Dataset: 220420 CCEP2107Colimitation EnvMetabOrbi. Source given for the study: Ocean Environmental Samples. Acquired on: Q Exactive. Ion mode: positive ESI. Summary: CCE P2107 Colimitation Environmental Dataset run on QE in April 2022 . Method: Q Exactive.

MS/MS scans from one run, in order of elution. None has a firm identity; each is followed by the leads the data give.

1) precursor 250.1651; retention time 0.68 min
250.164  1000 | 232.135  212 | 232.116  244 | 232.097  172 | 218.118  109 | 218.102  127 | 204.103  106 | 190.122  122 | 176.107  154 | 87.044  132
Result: Tentative composition C11H24NO5+. The call may need more than this one scan.

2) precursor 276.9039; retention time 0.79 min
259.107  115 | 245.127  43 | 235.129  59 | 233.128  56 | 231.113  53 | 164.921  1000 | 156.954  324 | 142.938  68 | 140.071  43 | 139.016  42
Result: Reads as inorganic or metal-containing ion.

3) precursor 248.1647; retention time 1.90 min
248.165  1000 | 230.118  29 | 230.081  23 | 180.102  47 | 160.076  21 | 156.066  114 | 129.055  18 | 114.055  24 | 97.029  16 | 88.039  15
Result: The ion is C15H22NO2+.

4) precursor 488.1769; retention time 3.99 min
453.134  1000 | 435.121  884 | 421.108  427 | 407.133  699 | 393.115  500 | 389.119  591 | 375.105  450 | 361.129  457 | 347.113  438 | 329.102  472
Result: The ion is C21H30NO12+.
Assigned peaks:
- 329.102 = C18H17O6+ (C3H13NO6 lost)
- 347.113 = C18H19O7+ (C3H11NO5 lost)
- 361.129 = C19H21O7+ (C2H9NO5 lost)

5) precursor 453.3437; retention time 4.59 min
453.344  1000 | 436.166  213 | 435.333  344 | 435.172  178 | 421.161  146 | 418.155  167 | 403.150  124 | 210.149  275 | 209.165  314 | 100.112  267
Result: Tentative composition C24H45N4O4+.
Assigned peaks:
- 100.112 = C6H14N+
- 209.165 = C12H21N2O+
- 210.149 = C12H20NO2+
- 435.333 = C24H43N4O3+ (H2O lost)
- 453.344 = C24H45N4O4+ precursor

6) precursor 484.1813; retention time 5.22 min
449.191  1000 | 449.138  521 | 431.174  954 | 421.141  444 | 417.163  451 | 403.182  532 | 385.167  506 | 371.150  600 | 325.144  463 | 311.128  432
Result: Tentative composition C22H30NO11+.
Assigned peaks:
- 311.128 = C19H19O4+ (C3H11NO7 lost)
- 325.144 = C20H21O4+ (C2H9NO7 lost)
- 371.150 = C21H23O6+ (CH7NO5 lost)
- 417.163 = C18H27NO10+•

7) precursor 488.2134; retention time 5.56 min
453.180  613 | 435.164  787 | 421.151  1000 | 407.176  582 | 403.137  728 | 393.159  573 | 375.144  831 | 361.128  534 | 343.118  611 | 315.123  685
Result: C22H34NO11+; most likely C22H30O11 as [M+NH4]+. No structure assigned.
Assigned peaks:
- 343.118 = C19H19O6+ (C3H15NO5 lost)
- 361.128 = C19H21O7+ (C3H13NO4 lost)
- 375.144 = C20H23O7+ (C2H11NO4 lost)
- 421.151 = C21H25O9+ (CH9NO2 lost)
- 435.164 = C22H27O9+ (2 H2O + NH3 lost)

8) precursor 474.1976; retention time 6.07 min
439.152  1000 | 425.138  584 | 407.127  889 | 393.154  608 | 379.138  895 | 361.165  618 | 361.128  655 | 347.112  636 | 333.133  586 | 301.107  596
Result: C21H32NO11+; most likely C21H28O11 as [M+NH4]+. No structure assigned.
Assigned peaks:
- 333.133 = C18H21O6+ (C3H11NO5 lost)
- 347.112 = C18H19O7+ (C3H13NO4 lost)
- 361.128 = C19H21O7+ (C2H11NO4 lost)
- 361.165 = C20H25O6+ (CH7NO5 lost)
- 379.138 = C19H23O8+ (C2H9NO3 lost)
- 393.154 = C20H25O8+ (CH7NO3 lost)

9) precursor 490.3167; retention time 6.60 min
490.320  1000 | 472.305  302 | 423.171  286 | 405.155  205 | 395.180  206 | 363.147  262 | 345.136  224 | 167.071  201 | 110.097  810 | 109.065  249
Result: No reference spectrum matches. Formula: undetermined. Precursor loses H2O to 472.305. Fragments with one fitting formula: 110.097 C7H12N+, 109.065 C7H9O+.

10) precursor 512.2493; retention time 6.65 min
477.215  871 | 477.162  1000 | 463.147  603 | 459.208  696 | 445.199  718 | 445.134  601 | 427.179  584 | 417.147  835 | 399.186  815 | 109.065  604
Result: Tentative composition C25H38NO10+.

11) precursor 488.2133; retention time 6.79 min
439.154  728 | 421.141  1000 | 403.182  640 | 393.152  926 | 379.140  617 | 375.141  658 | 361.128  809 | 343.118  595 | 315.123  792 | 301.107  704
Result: Tentative composition C22H34NO11+. This ion alone may not settle the call.

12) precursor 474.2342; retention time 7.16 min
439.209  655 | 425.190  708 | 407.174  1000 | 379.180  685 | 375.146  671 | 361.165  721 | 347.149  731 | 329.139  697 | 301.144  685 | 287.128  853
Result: C22H36NO10+; most likely C22H32O10 as [M+NH4]+. No structure assigned.

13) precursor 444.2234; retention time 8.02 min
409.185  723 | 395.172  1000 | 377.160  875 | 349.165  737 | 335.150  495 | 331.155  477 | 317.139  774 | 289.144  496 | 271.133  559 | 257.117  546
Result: The ion is C21H34NO9+.
Assigned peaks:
- 317.139 = C18H21O5+ (C3H13NO4 lost)
- 331.155 = C19H23O5+ (C2H11NO4 lost)
- 335.150 = C18H23O6+ (C3H11NO3 lost)
- 349.165 = C19H25O6+ (C2H9NO3 lost)
- 377.160 = C20H25O7+ (CH9NO2 lost)
- 409.185 = C21H29O8+ (H2O + NH3 lost)

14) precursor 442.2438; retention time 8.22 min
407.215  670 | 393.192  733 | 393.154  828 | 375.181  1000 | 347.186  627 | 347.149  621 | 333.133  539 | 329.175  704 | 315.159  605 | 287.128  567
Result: The ion is C22H36NO8+.

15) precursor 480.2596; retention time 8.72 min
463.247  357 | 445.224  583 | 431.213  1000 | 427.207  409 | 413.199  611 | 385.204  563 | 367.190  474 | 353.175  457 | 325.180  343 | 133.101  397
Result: C25H38NO8+; most likely C25H34O8 as [M+NH4]+. No structure assigned.
Assigned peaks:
- 133.101 = C10H13+
- 353.175 = C22H25O4+ (C3H13NO4 lost)
- 367.190 = C23H27O4+ (C2H11NO4 lost)
- 445.224 = C25H33O7+ (H2O + NH3 lost)

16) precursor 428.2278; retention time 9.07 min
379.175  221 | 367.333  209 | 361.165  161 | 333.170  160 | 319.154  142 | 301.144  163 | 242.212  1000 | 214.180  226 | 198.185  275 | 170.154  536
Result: Tentative composition C21H34NO8+.
Assigned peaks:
- 170.154 = C10H20NO+
- 198.185 = C12H24NO+
- 214.180 = C12H24NO2+
- 242.212 = C14H28NO2+ (C7H6O6 lost)
- 301.144 = C18H21O4+ (C3H13NO4 lost)
- 319.154 = C18H23O5+ (C3H11NO3 lost)
- 333.170 = C19H25O5+ (C2H9NO3 lost)
- 361.165 = C20H25O6+ (CH9NO2 lost)
- 379.175 = C20H27O7+ (CH7NO lost)

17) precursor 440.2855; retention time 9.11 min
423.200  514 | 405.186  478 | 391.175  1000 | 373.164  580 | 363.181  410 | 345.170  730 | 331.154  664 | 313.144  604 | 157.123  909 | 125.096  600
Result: C20H42NO9+; most likely C20H38O9 as [M+NH4]+. No structure assigned. Some main peaks are unassigned, so the spectrum may be mixed.

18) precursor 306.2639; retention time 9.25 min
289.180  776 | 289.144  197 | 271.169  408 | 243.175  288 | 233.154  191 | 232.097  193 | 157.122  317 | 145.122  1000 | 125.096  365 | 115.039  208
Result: Tentative composition C16H36NO4+. This ion alone may not settle the call.

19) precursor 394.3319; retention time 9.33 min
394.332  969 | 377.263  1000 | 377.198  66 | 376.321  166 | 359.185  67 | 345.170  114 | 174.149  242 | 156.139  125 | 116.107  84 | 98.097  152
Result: The ion is C24H44NO3+. This scan alone may not settle the call.

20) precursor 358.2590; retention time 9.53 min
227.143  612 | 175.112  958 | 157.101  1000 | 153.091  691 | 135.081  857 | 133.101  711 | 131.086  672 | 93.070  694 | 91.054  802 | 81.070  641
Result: C19H36NO5+; most likely C19H32O5 as [M+NH4]+. No structure assigned.
Assigned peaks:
- 81.070 = C6H9+
- 91.054 = C7H7+
- 93.070 = C7H9+
- 131.086 = C10H11+
- 133.101 = C10H13+
- 135.081 = C9H11O+
- 153.091 = C9H13O2+
- 157.101 = C12H13+
- 175.112 = C12H15O+ (C7H21NO4 lost)
- 227.143 = C16H19O+ (C3H17NO4 lost)

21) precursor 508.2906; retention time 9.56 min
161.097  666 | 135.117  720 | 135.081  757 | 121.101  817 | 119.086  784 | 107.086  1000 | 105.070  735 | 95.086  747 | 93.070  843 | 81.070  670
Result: Tentative composition C27H42NO8+.
Assigned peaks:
- 81.070 = C6H9+
- 93.070 = C7H9+
- 95.086 = C7H11+
- 105.070 = C8H9+
- 107.086 = C8H11+
- 119.086 = C9H11+
- 121.101 = C9H13+
- 135.081 = C9H11O+
- 135.117 = C10H15+
- 161.097 = C11H13O+

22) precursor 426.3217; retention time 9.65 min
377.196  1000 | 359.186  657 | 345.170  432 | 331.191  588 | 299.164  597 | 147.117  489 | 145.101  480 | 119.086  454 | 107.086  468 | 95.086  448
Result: C24H44NO5+; most likely C24H40O5 as [M+NH4]+. No structure assigned.
Assigned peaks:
- 95.086 = C7H11+
- 107.086 = C8H11+
- 119.086 = C9H11+
- 145.101 = C11H13+
- 147.117 = C11H15+

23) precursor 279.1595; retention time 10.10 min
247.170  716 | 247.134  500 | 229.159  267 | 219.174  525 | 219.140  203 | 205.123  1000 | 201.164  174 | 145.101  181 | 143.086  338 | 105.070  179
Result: C16H23O4+; most likely C16H22O4 as [M+H]+. No structure assigned.
Assigned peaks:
- 105.070 = C8H9+ (C8H14O4 lost)
- 143.086 = C11H11+ (C5H12O4 lost)
- 145.101 = C11H13+ (C5H10O4 lost)
- 201.164 = C15H21+ (CH2O4 lost)
- 205.123 = C13H17O2+ (C3H6O2 lost)
- 247.134 = C15H19O3+ (CH4O lost)

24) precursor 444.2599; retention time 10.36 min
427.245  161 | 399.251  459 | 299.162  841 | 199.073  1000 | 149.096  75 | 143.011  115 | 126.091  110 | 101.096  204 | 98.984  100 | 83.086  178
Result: Tentative composition C22H38NO8+. Some main peaks are unassigned, so the spectrum may be mixed.

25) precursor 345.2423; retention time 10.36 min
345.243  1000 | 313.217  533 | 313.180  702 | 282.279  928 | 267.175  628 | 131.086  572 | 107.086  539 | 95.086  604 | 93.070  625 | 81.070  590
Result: The ion is C22H33O3+.
Assigned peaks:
- 81.070 = C6H9+
- 93.070 = C7H9+
- 95.086 = C7H11+
- 107.086 = C8H11+
- 131.086 = C10H11+
- 267.175 = C19H23O+ (C3H10O2 lost)
- 313.217 = C21H29O2+ (CH4O lost)
- 345.243 = C22H33O3+ precursor

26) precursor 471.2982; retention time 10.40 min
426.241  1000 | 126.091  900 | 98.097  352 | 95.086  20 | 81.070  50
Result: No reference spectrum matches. Formula candidates: C24H44N2O5P+ (score 0.13, explains 100%). Precursor loses C2H7N to 426.241. Fragments with one fitting formula: 126.091 C7H12NO+, 98.097 C6H12N+.

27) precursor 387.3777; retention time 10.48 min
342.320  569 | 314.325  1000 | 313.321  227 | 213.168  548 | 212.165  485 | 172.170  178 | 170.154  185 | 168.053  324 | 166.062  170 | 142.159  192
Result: Tentative composition C22H48N3O2+. What was isolated is the M+1 isotope of that ion.

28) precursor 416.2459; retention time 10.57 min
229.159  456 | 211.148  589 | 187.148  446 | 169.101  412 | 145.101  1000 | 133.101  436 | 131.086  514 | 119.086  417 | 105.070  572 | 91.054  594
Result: C21H38NO5S+; most likely C21H34O5S as [M+NH4]+. No structure assigned.
Assigned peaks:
- 91.054 = C7H7+
- 105.070 = C8H9+
- 119.086 = C9H11+
- 131.086 = C10H11+
- 133.101 = C10H13+
- 145.101 = C11H13+
- 169.101 = C13H13+
- 187.148 = C14H19+
- 211.148 = C16H19+

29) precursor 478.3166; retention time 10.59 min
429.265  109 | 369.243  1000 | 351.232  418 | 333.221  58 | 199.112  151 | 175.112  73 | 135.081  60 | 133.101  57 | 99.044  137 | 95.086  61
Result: C27H44NO6+; most likely C27H40O6 as [M+NH4]+. No structure assigned.
Assigned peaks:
- 95.086 = C7H11+
- 99.044 = C5H7O2+
- 133.101 = C10H13+
- 135.081 = C9H11O+
- 175.112 = C12H15O+
- 199.112 = C14H15O+
- 333.221 = C24H29O+ (C3H15NO5 lost)
- 351.232 = C24H31O2+ (C3H13NO4 lost)
- 369.243 = C24H33O3+ (C3H11NO3 lost)

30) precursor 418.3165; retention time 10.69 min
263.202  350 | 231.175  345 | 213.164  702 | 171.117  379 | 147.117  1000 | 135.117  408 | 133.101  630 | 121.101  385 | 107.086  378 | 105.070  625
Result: Tentative composition C22H44NO6+. This ion alone may not settle the call.
Assigned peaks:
- 105.070 = C8H9+
- 107.086 = C8H11+
- 121.101 = C9H13+
- 133.101 = C10H13+
- 135.117 = C10H15+
- 147.117 = C11H15+
- 171.117 = C13H15+
- 213.164 = C16H21+
